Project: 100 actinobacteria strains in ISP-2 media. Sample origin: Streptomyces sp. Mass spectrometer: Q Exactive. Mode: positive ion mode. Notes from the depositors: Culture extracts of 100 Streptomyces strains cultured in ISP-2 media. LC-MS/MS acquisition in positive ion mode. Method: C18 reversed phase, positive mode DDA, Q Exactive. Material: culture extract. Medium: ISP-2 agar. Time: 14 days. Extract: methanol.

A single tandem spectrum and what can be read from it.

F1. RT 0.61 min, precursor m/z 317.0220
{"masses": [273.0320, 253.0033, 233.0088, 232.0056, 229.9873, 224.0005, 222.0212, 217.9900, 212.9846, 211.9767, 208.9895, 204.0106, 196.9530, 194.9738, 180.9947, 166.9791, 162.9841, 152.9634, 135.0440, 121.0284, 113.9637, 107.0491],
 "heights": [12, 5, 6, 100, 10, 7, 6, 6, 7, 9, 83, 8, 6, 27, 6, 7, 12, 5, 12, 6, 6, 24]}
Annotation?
Reads as iron adduct ion (FeC13H13N2O4+).
